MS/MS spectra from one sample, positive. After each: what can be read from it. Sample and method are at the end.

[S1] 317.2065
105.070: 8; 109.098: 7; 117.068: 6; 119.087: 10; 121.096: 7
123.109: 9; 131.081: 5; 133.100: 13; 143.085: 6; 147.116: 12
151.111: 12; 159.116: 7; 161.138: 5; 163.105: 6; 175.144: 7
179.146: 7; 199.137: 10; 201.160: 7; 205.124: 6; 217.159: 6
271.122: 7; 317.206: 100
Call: Composition C18H30NaO3+; not identified further. This ion alone may not settle the call. tR 6.3 min.

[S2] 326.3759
117.067: 1; 131.084: 2; 133.101: 1; 145.101: 1; 159.118: 2
173.134: 1; 184.206: 3 <C12H26N+ (loss of C10H22)>; 186.220: 26 <C12H28N+ (loss of C10H20)>; 187.225: 4; 267.210: 1
326.375: 100 <C22H48N+ precursor>
Call: [M]+ of C22H48N; a weak lead is Didecyl-dimethylammonium, CCCCCCCCCC[N+](C)(C)CCCCCCCCCC or something close to it. Likely class: Organonitrogen compounds. tR 6.3 min.
Possible structures for C22H48N [M]+ (probability): 0.58 Didecyl-dimethylammonium, CCCCCCCCCC[N+](C)(C)CCCCCCCCCC | 0.42 none of these

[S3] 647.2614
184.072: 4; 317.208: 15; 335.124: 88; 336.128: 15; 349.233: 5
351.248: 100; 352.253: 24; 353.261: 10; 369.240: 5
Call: Tentative composition C38H40NaO8+. A better scan would help confirm this. tR 6.4 min.

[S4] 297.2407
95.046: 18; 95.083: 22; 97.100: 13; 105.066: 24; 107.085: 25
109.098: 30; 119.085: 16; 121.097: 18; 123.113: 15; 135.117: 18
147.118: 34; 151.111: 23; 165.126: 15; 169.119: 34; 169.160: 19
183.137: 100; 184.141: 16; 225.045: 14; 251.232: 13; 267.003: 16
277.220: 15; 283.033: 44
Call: Tentative composition C18H33O3+. Some main peaks are unassigned, so the spectrum may be mixed. tR 6.4 min.

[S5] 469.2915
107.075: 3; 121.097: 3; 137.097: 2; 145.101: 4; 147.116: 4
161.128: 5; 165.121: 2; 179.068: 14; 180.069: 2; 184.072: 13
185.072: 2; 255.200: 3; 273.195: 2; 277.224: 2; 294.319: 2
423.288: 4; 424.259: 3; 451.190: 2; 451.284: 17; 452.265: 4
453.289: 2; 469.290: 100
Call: Mass differences fit NH3 to 452.265, CH2O2 to 423.288. Low-mass fragments fit 165.121 C6H17N2O3+, 145.101 C11H13+. tR 6.5 min.

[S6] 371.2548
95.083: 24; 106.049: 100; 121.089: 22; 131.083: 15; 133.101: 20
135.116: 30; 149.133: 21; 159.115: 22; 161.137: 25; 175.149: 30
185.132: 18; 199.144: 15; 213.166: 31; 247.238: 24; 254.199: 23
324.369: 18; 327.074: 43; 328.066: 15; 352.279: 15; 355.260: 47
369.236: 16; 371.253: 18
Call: Tentative composition C22H36NaO3+. This ion alone may not settle the call. tR 6.6 min.

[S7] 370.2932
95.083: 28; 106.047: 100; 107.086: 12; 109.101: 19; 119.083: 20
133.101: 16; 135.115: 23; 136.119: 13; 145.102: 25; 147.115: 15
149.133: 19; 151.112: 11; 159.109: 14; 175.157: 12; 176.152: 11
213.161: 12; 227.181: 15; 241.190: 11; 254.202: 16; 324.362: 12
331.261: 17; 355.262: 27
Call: Tentative composition C21H40NO4+. Some main peaks are unassigned, so the spectrum may be mixed. tR 6.7 min.

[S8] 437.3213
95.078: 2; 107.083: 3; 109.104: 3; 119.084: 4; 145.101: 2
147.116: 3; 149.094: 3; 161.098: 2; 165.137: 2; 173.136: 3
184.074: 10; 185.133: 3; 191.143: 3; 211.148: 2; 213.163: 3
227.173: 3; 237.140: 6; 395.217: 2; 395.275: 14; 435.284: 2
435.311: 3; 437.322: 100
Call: Mass differences fit C3H6 to 395.275. tR 6.7 min.

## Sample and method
Source given for the study: animalia
Instrument: maXis
Preparation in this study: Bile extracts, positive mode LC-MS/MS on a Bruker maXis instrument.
Material: bile
Method: positive mode LC-MS/MS, maXis
Dataset: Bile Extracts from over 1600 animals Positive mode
